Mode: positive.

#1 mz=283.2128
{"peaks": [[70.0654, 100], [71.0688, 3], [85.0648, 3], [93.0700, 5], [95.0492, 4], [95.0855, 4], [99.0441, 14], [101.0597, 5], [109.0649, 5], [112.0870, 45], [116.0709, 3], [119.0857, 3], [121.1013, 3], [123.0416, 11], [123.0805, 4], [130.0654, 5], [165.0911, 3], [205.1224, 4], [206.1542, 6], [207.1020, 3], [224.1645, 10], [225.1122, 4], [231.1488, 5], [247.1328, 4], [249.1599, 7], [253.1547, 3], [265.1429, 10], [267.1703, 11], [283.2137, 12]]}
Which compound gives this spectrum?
Small ions: 112.0870 C5H10N3+, 70.0654 C4H8N+. Formula candidates: C14H27N4O2+ (66% of fragment height). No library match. tR 166 s.

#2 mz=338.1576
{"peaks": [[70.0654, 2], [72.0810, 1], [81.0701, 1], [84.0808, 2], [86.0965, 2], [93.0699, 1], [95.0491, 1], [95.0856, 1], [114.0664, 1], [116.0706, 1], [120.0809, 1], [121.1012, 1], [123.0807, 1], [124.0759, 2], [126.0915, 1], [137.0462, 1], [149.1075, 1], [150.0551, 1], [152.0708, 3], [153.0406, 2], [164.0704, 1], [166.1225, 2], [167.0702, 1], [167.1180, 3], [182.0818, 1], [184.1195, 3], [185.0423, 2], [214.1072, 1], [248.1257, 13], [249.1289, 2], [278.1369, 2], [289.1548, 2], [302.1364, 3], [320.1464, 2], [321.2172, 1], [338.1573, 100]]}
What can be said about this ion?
Tentative composition C15H25NNaO6+. This ion alone may not settle the call. Confidence 0.59. tR 166 s.
Peak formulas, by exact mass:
  70.0654 = C4H8N+
  72.0810 = C4H10N+
  81.0701 = C6H9+
  84.0808 = C5H10N+
  86.0965 = C5H12N+
  93.0699 = C7H9+
  95.0491 = C6H7O+
  95.0856 = C7H11+
  116.0706 = C5H10NO2+
  120.0809 = C8H10N+
  121.1012 = C9H13+
  123.0807 = C8H11O+
  124.0759 = C7H10NO+
  126.0915 = C7H12NO+
  150.0551 = C8H8NO2+
  152.0708 = C8H10NO2+
  164.0704 = C9H10NO2+
  166.1225 = C10H16NO+
  167.0702 = C9H11O3+
  182.0818 = C9H12NO3+
  185.0423 = C6H10NaO5+
  214.1072 = C10H16NO4+
  248.1257 = C12H19NNaO3+ (C3H6O3 lost)
  278.1369 = C13H21NNaO4+ (C2H4O2 lost)
  320.1464 = C15H23NNaO5+ (H2O lost)
  338.1573 = C15H25NNaO6+ precursor

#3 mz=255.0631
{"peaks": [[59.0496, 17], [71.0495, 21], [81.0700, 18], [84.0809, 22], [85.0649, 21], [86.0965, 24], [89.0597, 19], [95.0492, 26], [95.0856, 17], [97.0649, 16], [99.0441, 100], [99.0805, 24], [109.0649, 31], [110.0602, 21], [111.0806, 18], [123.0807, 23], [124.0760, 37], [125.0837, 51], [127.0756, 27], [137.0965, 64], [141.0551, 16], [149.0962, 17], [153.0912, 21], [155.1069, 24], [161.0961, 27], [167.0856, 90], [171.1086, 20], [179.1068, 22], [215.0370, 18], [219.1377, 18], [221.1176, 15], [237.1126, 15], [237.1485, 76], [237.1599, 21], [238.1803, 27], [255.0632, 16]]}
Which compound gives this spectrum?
Small ions: 141.0551 C7H9O3+, 127.0756 C7H11O2+, 124.0760 C7H10NO+, 111.0806 C7H11O+, 110.0602 C6H8NO+, 109.0649 C7H9O+, 99.0805 C6H11O+, 99.0441 C5H7O2+, 97.0649 C6H9O+, 95.0856 C7H11+, 95.0492 C6H7O+, 89.0597 C4H9O2+, 86.0965 C5H12N+, 85.0649 C5H9O+, 84.0809 C5H10N+, 81.0700 C6H9+, 71.0495 C4H7O+, 59.0496 C3H7O+. No formula scored well. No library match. tR 165 s.
